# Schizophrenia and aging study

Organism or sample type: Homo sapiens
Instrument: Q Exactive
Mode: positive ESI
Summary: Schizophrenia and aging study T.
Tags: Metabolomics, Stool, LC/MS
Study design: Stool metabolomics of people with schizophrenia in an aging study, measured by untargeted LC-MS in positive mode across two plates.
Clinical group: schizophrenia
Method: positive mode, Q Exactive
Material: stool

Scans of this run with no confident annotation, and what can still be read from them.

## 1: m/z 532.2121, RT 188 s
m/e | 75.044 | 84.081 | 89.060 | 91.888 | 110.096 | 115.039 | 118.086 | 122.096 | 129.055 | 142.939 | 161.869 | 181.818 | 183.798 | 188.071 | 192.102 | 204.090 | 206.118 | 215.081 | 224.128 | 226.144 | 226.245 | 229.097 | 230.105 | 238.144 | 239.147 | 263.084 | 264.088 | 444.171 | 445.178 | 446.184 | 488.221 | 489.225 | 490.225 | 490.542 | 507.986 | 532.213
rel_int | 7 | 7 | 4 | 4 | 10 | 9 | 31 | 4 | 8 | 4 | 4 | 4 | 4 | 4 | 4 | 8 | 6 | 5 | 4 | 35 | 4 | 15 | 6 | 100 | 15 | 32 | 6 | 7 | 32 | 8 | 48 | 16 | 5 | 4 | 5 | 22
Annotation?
By mass alone: 129.055 C6H9O3+, 118.086 C5H12NO2+, 115.039 C5H7O3+, 110.096 C7H12N+, 84.081 C5H10N+, 75.044 C3H7O2+.

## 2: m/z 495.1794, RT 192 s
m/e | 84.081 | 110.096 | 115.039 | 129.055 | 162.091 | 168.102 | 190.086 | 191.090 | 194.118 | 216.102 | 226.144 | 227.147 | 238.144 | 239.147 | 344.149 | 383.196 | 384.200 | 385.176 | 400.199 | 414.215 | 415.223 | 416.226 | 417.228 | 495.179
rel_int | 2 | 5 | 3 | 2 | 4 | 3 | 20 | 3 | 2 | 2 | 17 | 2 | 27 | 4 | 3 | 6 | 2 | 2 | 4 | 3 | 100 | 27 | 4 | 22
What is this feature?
Ranked ion formulas (unconfirmed): C23H31N2O8S+ 0.32. Mass differences fit SO3 to 415.223. By mass alone: 110.096 C7H12N+.

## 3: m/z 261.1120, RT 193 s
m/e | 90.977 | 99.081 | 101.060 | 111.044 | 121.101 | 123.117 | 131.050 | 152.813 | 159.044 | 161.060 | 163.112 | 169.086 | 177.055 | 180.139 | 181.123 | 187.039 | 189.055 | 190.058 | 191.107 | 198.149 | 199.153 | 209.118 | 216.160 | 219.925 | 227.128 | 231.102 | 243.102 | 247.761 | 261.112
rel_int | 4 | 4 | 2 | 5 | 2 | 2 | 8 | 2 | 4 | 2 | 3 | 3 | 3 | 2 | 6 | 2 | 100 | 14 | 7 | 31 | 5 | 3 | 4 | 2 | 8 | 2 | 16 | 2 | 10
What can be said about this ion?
C15H17O4+; most likely C15H16O4 as [M+H]+. No structure assigned. Class: Coumarins and derivatives. (p = 0.70).
Peaks: 111.044 = C6H7O2+; 131.050 = C9H7O+; 159.044 = C10H7O2+; 189.055 = C11H9O3+ (C4H8O lost); 191.107 = C12H15O2+ (C3H2O2 lost); 243.102 = C15H15O3+ (H2O lost); 261.112 = C15H17O4+ (precursor)

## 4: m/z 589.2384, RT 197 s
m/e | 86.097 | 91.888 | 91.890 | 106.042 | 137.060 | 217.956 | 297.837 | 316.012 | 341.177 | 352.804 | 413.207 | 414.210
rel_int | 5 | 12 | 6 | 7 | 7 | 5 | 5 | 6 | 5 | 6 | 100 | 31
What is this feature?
Ranked ion formulas (unconfirmed): C29H37N2O11+ 0.20. Mass differences fit C6H8O6 to 413.207. By mass alone: 137.060 C8H9O2+.

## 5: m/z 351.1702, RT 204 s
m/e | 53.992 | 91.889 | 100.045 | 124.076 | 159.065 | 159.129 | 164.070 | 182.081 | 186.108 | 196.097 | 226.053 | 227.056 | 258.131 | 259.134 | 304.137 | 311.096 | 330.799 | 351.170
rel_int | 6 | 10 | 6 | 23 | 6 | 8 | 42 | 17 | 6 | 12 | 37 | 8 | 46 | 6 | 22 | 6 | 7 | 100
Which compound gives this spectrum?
By mass alone: 124.076 C7H10NO+.

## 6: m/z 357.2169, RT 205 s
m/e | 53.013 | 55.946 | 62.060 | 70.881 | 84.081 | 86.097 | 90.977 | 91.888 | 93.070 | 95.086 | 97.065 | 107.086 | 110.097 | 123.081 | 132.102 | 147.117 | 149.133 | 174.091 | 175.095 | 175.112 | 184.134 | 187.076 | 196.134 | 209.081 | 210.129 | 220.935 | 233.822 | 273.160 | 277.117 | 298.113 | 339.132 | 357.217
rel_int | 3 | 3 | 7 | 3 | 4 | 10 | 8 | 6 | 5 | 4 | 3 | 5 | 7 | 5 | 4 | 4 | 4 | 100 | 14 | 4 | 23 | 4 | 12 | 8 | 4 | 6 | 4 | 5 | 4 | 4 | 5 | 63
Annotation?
Best ion formula, uncertain: C21H29N2O3+. (p = 0.55).
Peaks: 62.060 = C2H8NO+; 84.081 = C5H10N+; 86.097 = C5H12N+; 93.070 = C7H9+; 95.086 = C7H11+; 107.086 = C8H11+; 110.097 = C7H12N+; 123.081 = C8H11O+; 132.102 = C6H14NO2+; 147.117 = C11H15+; 149.133 = C11H17+; 174.091 = C11H12NO+; 184.134 = C10H18NO2+; 187.076 = C12H11O2+; 196.134 = C11H18NO2+; 273.160 = C16H21N2O2+ (C5H8O lost); 357.217 = C21H29N2O3+ (precursor)

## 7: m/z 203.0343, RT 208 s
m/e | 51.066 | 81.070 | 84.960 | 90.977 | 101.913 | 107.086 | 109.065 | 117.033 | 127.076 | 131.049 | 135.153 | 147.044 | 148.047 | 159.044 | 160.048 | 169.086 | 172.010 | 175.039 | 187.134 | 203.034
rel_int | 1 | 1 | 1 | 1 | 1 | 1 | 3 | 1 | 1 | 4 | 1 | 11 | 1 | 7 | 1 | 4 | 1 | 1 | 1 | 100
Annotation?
Tentatively Bergaptol, O=c1ccc2c(O)c3ccoc3cc2o1 or a related isomer (C11H6O4, [M+H]+). Class: Coumarins and derivatives. (p = 0.55).
Peaks: 117.033 = C8H5O+ (C3H2O3 lost); 131.049 = C9H7O+ (C2O3 lost); 147.044 = C9H7O2+ (C2O2 lost); 159.044 = C10H7O2+ (CO2 lost); 175.039 = C10H7O3+ (CO lost); 203.034 = C11H7O4+ (precursor)
Candidates for C11H6O4 [M+H]+, with the chance of each: Bergaptol, O=c1ccc2c(O)c3ccoc3cc2o1, p=0.33; Xanthotoxol, O=c1ccc2cc3ccoc3c(O)c2o1, p=0.08; Isobergaptol, O=c1ccc2c(O)cc3occc3c2o1, p=0.05; not listed, p=0.54

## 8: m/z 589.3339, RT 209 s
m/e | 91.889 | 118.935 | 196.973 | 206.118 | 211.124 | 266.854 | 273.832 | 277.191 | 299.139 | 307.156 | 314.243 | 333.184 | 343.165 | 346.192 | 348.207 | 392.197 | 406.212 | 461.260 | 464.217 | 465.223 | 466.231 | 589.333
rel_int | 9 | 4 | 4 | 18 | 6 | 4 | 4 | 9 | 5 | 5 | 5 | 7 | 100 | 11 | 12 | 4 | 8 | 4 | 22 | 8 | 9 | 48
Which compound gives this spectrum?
C27H46N6NaO7+; most likely C27H46N6O7 as [M+Na]+. No structure assigned. Class: Carboxylic acids and derivatives. Another ion of the same compound would help confirm this. (p = 0.84).
Peaks: 206.118 = C12H16NO2+; 211.124 = C14H15N2+; 277.191 = C16H25N2O2+; 299.139 = C17H19N2O3+; 307.156 = C18H19N4O+; 343.165 = C19H23N2O4+; 348.207 = C22H29NaO2+•; 589.333 = C27H46N6NaO7+ (precursor)

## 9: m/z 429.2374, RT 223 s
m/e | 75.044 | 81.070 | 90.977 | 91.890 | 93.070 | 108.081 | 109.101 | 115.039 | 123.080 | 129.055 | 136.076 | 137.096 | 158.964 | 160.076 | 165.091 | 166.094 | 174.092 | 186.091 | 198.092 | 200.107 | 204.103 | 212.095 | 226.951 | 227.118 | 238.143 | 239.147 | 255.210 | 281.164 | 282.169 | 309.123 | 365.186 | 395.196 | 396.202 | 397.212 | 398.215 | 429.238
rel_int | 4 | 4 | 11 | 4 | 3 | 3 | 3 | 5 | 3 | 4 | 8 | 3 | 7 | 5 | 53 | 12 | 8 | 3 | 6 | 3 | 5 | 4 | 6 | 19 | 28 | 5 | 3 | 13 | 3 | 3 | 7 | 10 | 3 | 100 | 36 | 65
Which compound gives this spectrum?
Mass differences fit CH4O to 397.212. By mass alone: 165.091 C10H13O2+, 136.076 C8H10NO+, 115.039 C5H7O3+.

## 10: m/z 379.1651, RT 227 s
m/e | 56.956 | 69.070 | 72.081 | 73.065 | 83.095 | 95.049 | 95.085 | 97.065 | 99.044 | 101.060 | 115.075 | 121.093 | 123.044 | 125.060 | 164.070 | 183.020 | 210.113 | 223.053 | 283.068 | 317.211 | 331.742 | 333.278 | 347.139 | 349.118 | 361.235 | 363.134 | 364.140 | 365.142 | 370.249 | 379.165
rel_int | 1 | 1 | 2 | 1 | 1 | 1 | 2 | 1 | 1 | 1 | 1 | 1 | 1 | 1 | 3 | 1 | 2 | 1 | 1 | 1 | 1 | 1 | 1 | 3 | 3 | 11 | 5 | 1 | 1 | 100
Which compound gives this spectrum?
By mass alone: 125.060 C7H9O2+, 123.044 C7H7O2+, 115.075 C6H11O2+, 101.060 C5H9O2+, 99.044 C5H7O2+, 97.065 C6H9O+, 95.085 C7H11+, 95.049 C6H7O+, 73.065 C4H9O+, 72.081 C4H10N+, 69.070 C5H9+.

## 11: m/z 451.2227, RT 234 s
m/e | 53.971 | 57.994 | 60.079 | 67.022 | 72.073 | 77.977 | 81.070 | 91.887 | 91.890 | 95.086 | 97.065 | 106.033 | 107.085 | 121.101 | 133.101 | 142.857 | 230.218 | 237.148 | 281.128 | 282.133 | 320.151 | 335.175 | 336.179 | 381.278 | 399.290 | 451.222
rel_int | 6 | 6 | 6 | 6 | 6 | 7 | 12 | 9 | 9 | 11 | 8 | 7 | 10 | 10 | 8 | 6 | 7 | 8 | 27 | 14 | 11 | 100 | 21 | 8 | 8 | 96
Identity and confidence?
Best ion formula, uncertain: C26H31N2O5+. (p = 0.55).
Peaks: 81.070 = C6H9+; 95.086 = C7H11+; 97.065 = C6H9O+; 107.085 = C8H11+; 121.101 = C9H13+; 133.101 = C10H13+; 237.148 = C14H21O3+; 281.128 = C17H17N2O2+; 320.151 = C20H20N2O2+•; 335.175 = C21H23N2O2+; 451.222 = C26H31N2O5+ (precursor)

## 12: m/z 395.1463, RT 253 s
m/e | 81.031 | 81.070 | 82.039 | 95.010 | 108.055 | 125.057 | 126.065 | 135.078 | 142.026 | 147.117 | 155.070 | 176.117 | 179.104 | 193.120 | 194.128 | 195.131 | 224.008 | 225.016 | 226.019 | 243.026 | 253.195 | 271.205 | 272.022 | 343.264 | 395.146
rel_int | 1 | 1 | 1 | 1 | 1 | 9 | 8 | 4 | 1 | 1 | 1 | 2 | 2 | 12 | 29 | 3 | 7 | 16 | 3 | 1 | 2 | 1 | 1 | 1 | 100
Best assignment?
Ion formula C21H24NaO6+; adduct and structure open. (p = 1.00).
Peaks: 81.031 = C3H6NaO+; 125.057 = C5H10NaO2+; 135.078 = C7H12NaO+; 179.104 = C9H16NaO2+; 193.120 = C10H18NaO2+; 225.016 = C11H6NaO4+; 395.146 = C21H24NaO6+ (precursor)

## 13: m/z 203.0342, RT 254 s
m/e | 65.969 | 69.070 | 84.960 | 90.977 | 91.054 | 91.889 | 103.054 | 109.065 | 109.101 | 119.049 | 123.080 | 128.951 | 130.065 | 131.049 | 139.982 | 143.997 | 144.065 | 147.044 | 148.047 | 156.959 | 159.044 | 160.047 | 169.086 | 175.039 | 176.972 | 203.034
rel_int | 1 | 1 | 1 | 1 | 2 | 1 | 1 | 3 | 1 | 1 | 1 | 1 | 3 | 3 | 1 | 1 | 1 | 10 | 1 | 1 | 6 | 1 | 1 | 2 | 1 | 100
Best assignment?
[M+H]+ of C11H6O4; best candidate, uncertain: Bergaptol, O=c1ccc2c(O)c3ccoc3cc2o1. Class: Coumarins and derivatives. (p = 0.56).
Peaks: 103.054 = C8H7+ (C3O4 lost); 119.049 = C8H7O+ (C3O3 lost); 131.049 = C9H7O+ (C2O3 lost); 147.044 = C9H7O2+ (C2O2 lost); 159.044 = C10H7O2+ (CO2 lost); 175.039 = C10H7O3+ (CO lost); 203.034 = C11H7O4+ (precursor)
Candidates for C11H6O4 [M+H]+, with the chance of each: Bergaptol, O=c1ccc2c(O)c3ccoc3cc2o1, p=0.56; Xanthotoxol, O=c1ccc2cc3ccoc3c(O)c2o1, p=0.15; Heratomol, O=c1ccc2cc(O)c3occc3c2o1, p=0.03; Isobergaptol, O=c1ccc2c(O)cc3occc3c2o1, p=0.03; not listed, p=0.23

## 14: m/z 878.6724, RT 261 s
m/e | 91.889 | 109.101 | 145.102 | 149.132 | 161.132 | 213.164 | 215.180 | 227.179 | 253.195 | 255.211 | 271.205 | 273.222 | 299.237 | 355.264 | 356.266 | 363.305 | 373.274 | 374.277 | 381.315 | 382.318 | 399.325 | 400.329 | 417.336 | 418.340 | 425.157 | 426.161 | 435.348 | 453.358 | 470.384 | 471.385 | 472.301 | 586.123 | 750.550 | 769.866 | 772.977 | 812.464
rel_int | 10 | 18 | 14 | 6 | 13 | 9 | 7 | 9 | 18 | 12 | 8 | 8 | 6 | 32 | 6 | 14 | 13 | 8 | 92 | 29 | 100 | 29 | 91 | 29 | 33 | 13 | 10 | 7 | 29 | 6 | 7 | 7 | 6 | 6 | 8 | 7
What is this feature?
By mass alone: 161.132 C12H17+, 149.132 C11H17+, 145.102 C11H13+, 109.101 C8H13+.

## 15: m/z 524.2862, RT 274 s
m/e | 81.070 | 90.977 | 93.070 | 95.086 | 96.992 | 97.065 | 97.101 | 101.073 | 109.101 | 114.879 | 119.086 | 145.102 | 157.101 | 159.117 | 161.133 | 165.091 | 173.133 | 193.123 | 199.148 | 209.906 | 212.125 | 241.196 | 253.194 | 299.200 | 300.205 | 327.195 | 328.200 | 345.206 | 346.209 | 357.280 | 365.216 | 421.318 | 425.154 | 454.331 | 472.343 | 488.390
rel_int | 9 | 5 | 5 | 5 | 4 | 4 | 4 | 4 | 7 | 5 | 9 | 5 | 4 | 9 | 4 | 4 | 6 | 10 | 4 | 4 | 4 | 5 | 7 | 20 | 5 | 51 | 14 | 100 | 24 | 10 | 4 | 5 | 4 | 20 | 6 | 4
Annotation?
By mass alone: 173.133 C13H17+, 159.117 C12H15+, 109.101 C8H13+, 95.086 C7H11+, 81.070 C6H9+.

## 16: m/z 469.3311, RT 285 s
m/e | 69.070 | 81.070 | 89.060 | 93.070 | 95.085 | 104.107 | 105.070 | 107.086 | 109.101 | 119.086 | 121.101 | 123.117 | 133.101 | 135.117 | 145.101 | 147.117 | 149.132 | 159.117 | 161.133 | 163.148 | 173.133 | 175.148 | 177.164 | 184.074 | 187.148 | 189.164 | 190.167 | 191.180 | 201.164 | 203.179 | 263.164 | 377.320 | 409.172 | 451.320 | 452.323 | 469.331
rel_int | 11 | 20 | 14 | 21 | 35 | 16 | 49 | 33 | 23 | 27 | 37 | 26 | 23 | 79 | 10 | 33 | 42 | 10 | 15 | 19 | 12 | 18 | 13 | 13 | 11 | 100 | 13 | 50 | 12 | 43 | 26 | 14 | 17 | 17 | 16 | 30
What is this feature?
C30H45O4+; most likely C30H44O4 as [M+H]+. No structure assigned. Class: Prenol lipids. (p = 0.71).
Peaks: 69.070 = C5H9+; 81.070 = C6H9+; 93.070 = C7H9+; 95.085 = C7H11+; 105.070 = C8H9+; 107.086 = C8H11+; 109.101 = C8H13+; 119.086 = C9H11+; 121.101 = C9H13+; 123.117 = C9H15+; 133.101 = C10H13+; 135.117 = C10H15+; 145.101 = C11H13+; 147.117 = C11H15+; 149.132 = C11H17+; 159.117 = C12H15+; 161.133 = C12H17+; 163.148 = C12H19+; 173.133 = C13H17+; 175.148 = C13H19+; 177.164 = C13H21+; 184.074 = C9H12O4+•; 187.148 = C14H19+; 189.164 = C14H21+; 191.180 = C14H23+; 201.164 = C15H21+; 203.179 = C15H23+; 263.164 = C16H23O3+; 377.320 = C28H41+ (C2H4O4 lost); 451.320 = C30H43O3+ (H2O lost); 469.331 = C30H45O4+ (precursor)
